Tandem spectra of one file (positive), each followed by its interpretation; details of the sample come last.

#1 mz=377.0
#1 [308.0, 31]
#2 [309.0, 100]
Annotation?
Reads as inorganic or metal-containing ion. A better scan would help confirm this. Elutes at 7.6 min. Energy setting: 35.

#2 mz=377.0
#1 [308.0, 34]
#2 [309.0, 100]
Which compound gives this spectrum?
Reads as inorganic or metal-containing ion. A better scan would help confirm this. Elutes at 7.6 min. Energy setting: 35.

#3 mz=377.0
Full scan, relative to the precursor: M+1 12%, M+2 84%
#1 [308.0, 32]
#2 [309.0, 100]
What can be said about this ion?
Reads as inorganic or metal-containing ion. A better scan would help confirm this. Elutes at 7.6 min. Energy setting: 35.

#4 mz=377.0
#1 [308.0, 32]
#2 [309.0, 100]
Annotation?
Reads as inorganic or metal-containing ion. A better scan would help confirm this. Elutes at 7.6 min. Energy setting: 35.

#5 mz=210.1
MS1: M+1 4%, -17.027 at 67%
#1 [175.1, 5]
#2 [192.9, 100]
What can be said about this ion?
Ion formula probably C6H12NO7+. Another ion of the same compound would help confirm this. Elutes at 8.0 min. Energy setting: 35.

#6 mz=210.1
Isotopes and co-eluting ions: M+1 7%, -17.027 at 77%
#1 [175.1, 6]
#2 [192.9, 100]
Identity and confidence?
Ion formula probably C6H12NO7+. Another ion of the same compound would help confirm this. Elutes at 8.1 min. Energy setting: 35.

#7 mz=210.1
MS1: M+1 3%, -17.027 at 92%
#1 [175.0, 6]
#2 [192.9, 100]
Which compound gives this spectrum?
Ion formula probably C6H12NO7+. Another ion of the same compound would help confirm this. Elutes at 8.1 min. Energy setting: 35.

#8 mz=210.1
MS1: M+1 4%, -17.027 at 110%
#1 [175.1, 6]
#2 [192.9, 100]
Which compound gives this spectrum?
Ion formula probably C6H12NO7+. Another ion of the same compound would help confirm this. Elutes at 8.2 min. Energy setting: 35.

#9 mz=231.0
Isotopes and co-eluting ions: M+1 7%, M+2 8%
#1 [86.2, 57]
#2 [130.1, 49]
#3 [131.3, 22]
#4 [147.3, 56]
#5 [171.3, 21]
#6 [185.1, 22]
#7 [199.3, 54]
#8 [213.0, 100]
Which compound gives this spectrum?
Ion formula probably C6H8KO7+. Another ion of the same compound would help confirm this. Elutes at 8.2 min. Energy setting: 35.

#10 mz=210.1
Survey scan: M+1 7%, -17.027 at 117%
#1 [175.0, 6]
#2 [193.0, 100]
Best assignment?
Ion formula probably C6H12NO7+. Another ion of the same compound would help confirm this. Elutes at 8.2 min. Energy setting: 35.

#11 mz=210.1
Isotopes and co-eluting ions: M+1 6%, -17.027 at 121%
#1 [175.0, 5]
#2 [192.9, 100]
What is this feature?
Ion formula probably C6H12NO7+. Another ion of the same compound would help confirm this. Elutes at 8.2 min. Energy setting: 35.

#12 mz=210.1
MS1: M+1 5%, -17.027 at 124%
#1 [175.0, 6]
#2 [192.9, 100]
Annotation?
Ion formula probably C6H12NO7+. Another ion of the same compound would help confirm this. Elutes at 8.2 min. Energy setting: 35.

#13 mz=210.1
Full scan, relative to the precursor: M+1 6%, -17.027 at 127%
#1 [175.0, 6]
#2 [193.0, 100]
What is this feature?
Ion formula probably C6H12NO7+. Another ion of the same compound would help confirm this. Elutes at 8.3 min. Energy setting: 35.

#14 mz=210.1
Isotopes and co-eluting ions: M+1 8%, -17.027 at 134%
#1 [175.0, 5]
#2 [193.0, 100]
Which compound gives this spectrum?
Ion formula probably C6H12NO7+. Another ion of the same compound would help confirm this. Elutes at 8.3 min. Energy setting: 35.

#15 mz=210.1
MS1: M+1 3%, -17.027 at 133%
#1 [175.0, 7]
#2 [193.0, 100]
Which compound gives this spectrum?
Ion formula probably C6H12NO7+. Another ion of the same compound would help confirm this. Elutes at 8.3 min. Energy setting: 35.

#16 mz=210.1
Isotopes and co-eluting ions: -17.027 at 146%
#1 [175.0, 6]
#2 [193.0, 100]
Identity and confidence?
Ion formula probably C6H12NO7+. Another ion of the same compound would help confirm this. Elutes at 8.4 min. Energy setting: 35.

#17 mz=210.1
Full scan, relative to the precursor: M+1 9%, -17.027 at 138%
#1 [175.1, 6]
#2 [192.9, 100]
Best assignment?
Ion formula probably C6H12NO7+. Another ion of the same compound would help confirm this. Elutes at 8.4 min. Energy setting: 35.

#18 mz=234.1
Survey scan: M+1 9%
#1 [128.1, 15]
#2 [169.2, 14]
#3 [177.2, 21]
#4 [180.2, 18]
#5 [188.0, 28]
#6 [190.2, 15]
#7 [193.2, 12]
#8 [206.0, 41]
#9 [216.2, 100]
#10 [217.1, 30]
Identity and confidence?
Ion formula probably C8H12NO7+. Another ion of the same compound would help confirm this. Elutes at 8.4 min. Energy setting: 35.

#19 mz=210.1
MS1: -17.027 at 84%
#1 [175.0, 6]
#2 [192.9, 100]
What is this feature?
The ion is C6H12NO7+. A better scan would help confirm this. Elutes at 10.0 min. Energy setting: 35.

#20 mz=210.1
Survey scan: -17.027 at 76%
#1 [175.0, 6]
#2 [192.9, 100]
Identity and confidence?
The ion is C6H12NO7+. A better scan would help confirm this. Elutes at 10.1 min. Energy setting: 35.

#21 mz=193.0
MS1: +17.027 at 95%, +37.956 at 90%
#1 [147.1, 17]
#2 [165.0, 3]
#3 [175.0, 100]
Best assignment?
The ion is C6H9O7+. A better scan would help confirm this. Elutes at 10.1 min. Energy setting: 35.

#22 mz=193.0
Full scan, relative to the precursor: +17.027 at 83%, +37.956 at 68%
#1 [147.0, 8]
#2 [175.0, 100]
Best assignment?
The ion is C6H9O7+. A better scan would help confirm this. Elutes at 10.1 min. Energy setting: 35.

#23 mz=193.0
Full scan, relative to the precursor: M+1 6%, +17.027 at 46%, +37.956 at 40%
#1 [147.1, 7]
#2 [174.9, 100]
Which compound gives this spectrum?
The ion is C6H9O7+. A better scan would help confirm this. Elutes at 10.1 min. Energy setting: 35.

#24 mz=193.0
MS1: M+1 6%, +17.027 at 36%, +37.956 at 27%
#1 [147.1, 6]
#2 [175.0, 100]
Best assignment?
The ion is C6H9O7+. A better scan would help confirm this. Elutes at 10.2 min. Energy setting: 35.

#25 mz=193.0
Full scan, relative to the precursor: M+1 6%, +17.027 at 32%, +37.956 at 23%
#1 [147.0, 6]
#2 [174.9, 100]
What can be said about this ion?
Ion formula probably C6H9O7+. A better scan would help confirm this. Elutes at 10.2 min. Energy setting: 35.

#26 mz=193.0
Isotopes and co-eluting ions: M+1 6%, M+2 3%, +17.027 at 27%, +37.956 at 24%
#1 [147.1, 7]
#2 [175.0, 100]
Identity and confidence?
Ion formula probably C6H9O7+. A better scan would help confirm this. Elutes at 10.2 min. Energy setting: 35.

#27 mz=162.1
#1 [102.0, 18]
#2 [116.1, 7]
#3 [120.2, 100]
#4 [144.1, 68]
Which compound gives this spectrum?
Ion formula probably C6H12NO4+. A better scan would help confirm this. Elutes at 10.7 min. Energy setting: 35.

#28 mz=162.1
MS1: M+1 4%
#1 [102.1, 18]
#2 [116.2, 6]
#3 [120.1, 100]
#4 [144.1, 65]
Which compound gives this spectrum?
Ion formula probably C6H12NO4+. Elutes at 10.7 min. Energy setting: 35.

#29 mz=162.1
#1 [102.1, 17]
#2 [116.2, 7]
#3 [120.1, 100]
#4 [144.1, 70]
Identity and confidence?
Ion formula probably C6H12NO4+. A better scan would help confirm this. Elutes at 10.9 min. Energy setting: 35.

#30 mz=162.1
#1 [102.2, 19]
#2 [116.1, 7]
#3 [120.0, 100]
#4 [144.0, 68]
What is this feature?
Ion formula probably C6H12NO4+. A better scan would help confirm this. Elutes at 10.9 min. Energy setting: 35.

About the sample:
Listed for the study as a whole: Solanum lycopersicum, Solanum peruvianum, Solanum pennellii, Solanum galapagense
Mass spectrometer: LTQ-FT (Thermo Fisher Scientific)
Run details: organism: Solanum pennellii; cultivar: LA0716; tissue: fruit
Project: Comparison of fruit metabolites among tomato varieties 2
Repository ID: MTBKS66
